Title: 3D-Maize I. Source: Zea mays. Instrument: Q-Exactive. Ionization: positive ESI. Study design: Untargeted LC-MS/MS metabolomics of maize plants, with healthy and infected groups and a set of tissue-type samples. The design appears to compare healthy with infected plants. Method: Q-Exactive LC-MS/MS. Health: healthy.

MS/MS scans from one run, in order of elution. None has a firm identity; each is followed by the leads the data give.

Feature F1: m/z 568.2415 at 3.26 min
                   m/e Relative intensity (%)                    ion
                85.030                   10.4
               131.087                    6.2
               137.060                   18.8              C8H9O2+
               159.081                   10.9             C11H11O+
               167.070                   19.8             C9H11O3+
               175.078                   12.1
               181.049                   16.7              C9H9O4+
               187.075                   27.8            C12H11O2+
               189.091                   38.1            C12H13O2+
               190.097                    7.1
               219.102                  100.0            C13H15O3+
               220.105                   17.8
               265.107                   38.9            C14H17O5+
               266.115                    8.1
-> Tentative composition C27H38NO12+. The call may need more than this one scan. (p = 0.60)

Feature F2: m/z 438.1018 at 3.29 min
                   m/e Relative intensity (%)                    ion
                85.029                    7.8              C4H5O2+
                97.103                   15.4
               125.098                   12.9
               131.070                   39.6             C6H11O3+
               141.054                   18.6              C7H9O3+
               169.047                  100.0           C6H10NaO4+
               185.045                   18.2              C8H9O5+
               213.041                   12.3              C9H9O6+
               227.128                   38.7            C12H19O4+
               249.114                    5.1            C14H17O4+
               367.170                   30.5
               407.083                   49.5       C16H18NNaO10+•
               408.090                    9.7 C16H19NNaO10+ loss of CH2O
               409.100                    5.8
-> Tentative composition C17H21NNaO11+. Another ion of the same compound would help confirm this. (p = 0.60)

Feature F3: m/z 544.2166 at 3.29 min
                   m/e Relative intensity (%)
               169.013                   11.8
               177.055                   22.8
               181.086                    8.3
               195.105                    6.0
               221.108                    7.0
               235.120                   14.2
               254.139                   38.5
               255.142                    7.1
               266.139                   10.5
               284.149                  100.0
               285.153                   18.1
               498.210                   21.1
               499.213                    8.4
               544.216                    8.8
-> Tentative formulas, best first: C32H34NO5S+, score 0.17. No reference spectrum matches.

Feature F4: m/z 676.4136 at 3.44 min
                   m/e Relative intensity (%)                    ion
                85.030                    3.9
               103.076                   11.2             C5H11O2+
               113.098                    4.3
               117.093                   10.2
               127.041                    4.2
               131.070                  100.0             C6H11O3+
               132.074                    7.3
               145.052                    4.6
               175.136                    3.8
               189.113                    6.0             C9H17O4+
               447.355                    4.3
               497.330                    6.3
-> Tentative composition C30H62NO15+. (p = 0.63)

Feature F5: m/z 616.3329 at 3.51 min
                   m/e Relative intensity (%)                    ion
                85.029                   75.1              C4H5O2+
                97.030                   16.4
                97.066                   21.1
                99.045                   15.0
               103.039                   78.2              C4H7O3+
               109.029                   12.8              C6H5O2+
               127.039                  100.0              C6H7O3+
               145.052                   65.9
               147.045                    8.1              C9H7O2+
               161.061                   10.5
               163.062                   64.6            C9H9NO2+•
               191.072                   15.5
               275.205                   19.8
               293.217                   21.4
-> Tentative composition C30H50NO12+. (p = 0.51)

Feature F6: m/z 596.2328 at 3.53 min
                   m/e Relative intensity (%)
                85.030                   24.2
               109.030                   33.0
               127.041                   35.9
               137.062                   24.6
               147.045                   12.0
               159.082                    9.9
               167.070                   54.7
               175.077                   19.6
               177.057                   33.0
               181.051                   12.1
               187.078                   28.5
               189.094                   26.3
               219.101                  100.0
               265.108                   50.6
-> Formula: undetermined. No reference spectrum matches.

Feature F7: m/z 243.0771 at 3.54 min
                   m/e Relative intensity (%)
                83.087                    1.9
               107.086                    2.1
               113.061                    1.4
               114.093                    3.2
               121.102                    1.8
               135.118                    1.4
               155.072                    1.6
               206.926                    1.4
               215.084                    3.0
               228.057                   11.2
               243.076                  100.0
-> Small ions: 107.086 C8H11+. Formula: undetermined. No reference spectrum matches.

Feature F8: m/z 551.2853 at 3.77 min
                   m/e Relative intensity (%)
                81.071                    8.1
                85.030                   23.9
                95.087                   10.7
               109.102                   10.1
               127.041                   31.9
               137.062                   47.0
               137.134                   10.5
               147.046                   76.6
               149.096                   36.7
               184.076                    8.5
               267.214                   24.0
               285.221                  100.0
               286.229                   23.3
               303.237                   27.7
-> Likely formula C29H42O10 ([M+H]+, ion C29H43O10+).
